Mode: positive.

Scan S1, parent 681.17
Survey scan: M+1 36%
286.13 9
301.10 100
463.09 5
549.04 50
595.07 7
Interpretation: C30H33O18+; most likely C30H32O18 as [M+H]+. No structure assigned. This scan alone may not settle the call. Retention 48.6 min. CE 35.

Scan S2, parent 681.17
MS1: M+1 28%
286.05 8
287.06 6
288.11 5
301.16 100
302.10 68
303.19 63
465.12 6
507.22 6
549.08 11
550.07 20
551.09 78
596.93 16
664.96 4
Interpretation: Ion formula C30H33O18+; adduct and structure open. This scan alone may not settle the call. Retention 48.7 min. CE 35.

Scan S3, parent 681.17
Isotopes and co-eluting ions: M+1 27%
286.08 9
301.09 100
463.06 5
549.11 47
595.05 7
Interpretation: C30H33O18+; most likely C30H32O18 as [M+H]+. No structure assigned. This scan alone may not settle the call. Retention 48.7 min. CE 35.

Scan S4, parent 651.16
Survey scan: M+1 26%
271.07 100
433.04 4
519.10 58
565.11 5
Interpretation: Ion formula C29H31O17+; adduct and structure open. This scan alone may not settle the call. Retention 49.0 min. CE 35.

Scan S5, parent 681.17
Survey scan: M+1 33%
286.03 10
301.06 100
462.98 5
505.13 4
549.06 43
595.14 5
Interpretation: Ion formula probably C30H33O18+. This scan alone may not settle the call. Retention 49.2 min. CE 35.

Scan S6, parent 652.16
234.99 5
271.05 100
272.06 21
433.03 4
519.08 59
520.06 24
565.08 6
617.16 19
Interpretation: C29H31O17+; most likely C29H30O17 as [M+H]+. No structure assigned. The selected precursor is its M+1 isotope peak. The spectrum may be mixed. Retention 49.0 min. CE 35.

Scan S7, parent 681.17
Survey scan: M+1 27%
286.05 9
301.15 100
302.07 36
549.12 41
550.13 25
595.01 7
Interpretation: Ion formula C30H33O18+; adduct and structure open. This scan alone may not settle the call. Retention 48.7 min. CE 35.

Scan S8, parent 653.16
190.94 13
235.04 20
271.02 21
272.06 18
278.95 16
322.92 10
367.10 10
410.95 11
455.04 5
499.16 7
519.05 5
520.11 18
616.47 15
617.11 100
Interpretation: Ion formula C29H31O17+; adduct and structure open. The selected precursor is its M+2 isotope peak. The spectrum may be mixed. Retention 49.1 min. CE 35.

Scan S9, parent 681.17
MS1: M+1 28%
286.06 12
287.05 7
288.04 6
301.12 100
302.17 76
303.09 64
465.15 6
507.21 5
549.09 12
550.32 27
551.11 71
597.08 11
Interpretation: Ion formula C30H33O18+; adduct and structure open. This scan alone may not settle the call. Retention 48.8 min. CE 35.

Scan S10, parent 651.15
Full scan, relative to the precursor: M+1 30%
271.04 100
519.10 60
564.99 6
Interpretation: Ion formula C29H31O17+; adduct and structure open. This scan alone may not settle the call. Retention 48.4 min. CE 35.

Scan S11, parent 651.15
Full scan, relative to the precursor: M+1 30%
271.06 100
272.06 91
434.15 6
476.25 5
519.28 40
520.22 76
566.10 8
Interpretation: Ion formula C29H31O17+; adduct and structure open. This scan alone may not settle the call. Retention 48.4 min. CE 35.

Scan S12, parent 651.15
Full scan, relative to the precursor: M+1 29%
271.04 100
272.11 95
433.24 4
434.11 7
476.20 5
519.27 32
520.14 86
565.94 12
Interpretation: Ion formula C29H31O17+; adduct and structure open. This scan alone may not settle the call. Retention 48.4 min. CE 35.

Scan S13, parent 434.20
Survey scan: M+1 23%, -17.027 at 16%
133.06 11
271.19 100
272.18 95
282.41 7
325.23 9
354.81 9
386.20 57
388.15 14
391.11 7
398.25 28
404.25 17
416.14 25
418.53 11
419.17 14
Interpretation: Ion formula probably C19H32NO10+. The call may need more than this one scan. Retention 48.7 min. CE 35.

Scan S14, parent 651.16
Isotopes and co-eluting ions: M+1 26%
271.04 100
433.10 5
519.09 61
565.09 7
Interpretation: C29H31O17+; most likely C29H30O17 as [M+H]+. No structure assigned. This scan alone may not settle the call. Retention 49.0 min. CE 35.

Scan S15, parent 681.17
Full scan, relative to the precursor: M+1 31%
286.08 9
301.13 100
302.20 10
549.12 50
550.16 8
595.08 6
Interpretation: Ion formula probably C30H33O18+. This scan alone may not settle the call. Retention 49.2 min. CE 35.

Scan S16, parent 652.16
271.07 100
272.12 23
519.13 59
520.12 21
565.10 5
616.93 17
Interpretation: Ion formula C29H31O17+; adduct and structure open. The selected precursor is its M+1 isotope peak. The spectrum may be mixed. Retention 49.0 min. CE 35.

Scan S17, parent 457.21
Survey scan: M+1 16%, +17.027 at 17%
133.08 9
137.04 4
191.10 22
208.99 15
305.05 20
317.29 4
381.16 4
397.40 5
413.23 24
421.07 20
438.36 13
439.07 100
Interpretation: Ion formula probably C22H33O10+. The call may need more than this one scan. Retention 48.9 min. CE 35.

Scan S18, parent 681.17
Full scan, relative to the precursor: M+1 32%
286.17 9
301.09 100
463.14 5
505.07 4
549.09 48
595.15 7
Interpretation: C30H33O18+; most likely C30H32O18 as [M+H]+. No structure assigned. This scan alone may not settle the call. Retention 48.7 min. CE 35.

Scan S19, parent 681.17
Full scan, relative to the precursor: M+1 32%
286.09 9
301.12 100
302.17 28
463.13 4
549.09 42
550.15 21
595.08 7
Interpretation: Ion formula C30H33O18+; adduct and structure open. This scan alone may not settle the call. Retention 48.7 min. CE 35.

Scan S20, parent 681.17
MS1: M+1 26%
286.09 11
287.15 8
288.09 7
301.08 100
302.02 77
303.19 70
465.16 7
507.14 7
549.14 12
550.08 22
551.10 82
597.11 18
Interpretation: Ion formula C30H33O18+; adduct and structure open. This scan alone may not settle the call. Retention 48.8 min. CE 35.

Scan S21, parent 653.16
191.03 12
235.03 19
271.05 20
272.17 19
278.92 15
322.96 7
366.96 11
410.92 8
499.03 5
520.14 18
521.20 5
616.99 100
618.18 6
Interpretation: Ion formula C29H31O17+; adduct and structure open. The selected precursor is its M+2 isotope peak. The spectrum may be mixed. Retention 49.1 min. CE 35.

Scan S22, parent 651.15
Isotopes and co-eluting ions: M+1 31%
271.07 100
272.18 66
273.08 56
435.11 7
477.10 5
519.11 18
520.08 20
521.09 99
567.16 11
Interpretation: Ion formula C29H31O17+; adduct and structure open. This scan alone may not settle the call. Retention 48.6 min. CE 35.

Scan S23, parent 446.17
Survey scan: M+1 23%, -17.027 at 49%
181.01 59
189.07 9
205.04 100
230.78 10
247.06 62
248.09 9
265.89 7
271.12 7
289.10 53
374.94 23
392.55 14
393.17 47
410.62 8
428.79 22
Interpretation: Ion formula C19H28NO11+; adduct and structure open. This scan alone may not settle the call. Retention 49.1 min. CE 35.

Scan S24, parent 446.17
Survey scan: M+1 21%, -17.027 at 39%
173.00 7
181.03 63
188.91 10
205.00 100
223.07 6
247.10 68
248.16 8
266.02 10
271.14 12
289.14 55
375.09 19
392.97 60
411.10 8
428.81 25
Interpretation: Ion formula C19H28NO11+; adduct and structure open. This scan alone may not settle the call. Retention 49.2 min. CE 35.

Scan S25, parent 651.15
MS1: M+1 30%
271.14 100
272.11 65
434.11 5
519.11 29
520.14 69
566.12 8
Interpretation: Ion formula C29H31O17+; adduct and structure open. This scan alone may not settle the call. Retention 48.5 min. CE 35.

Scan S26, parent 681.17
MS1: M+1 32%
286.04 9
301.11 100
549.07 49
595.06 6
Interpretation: Ion formula probably C30H33O18+. This scan alone may not settle the call. Retention 49.3 min. CE 35.

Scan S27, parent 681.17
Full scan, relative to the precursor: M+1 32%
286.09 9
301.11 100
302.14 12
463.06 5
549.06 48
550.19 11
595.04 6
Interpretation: Ion formula probably C30H33O18+. This scan alone may not settle the call. Retention 49.3 min. CE 35.

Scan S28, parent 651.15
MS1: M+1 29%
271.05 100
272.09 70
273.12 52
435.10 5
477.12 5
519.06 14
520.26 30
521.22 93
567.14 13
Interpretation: Ion formula C29H31O17+; adduct and structure open. This scan alone may not settle the call. Retention 48.5 min. CE 35.

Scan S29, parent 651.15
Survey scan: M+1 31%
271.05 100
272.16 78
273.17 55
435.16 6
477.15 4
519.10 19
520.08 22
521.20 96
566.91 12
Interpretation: Ion formula C29H31O17+; adduct and structure open. This scan alone may not settle the call. Retention 48.5 min. CE 35.

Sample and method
Listed for the study as a whole: Petroselinum crispum, blank sample
Mass spectrometer: LTQ-FT (Thermo Fisher Scientific)
Run details: organism: Petroselinum crispum; treatment: greenhouse grown, 15N labeled; tissue: shoot; cultivar: Paramount
Dataset: LC-MS analysis of parsley
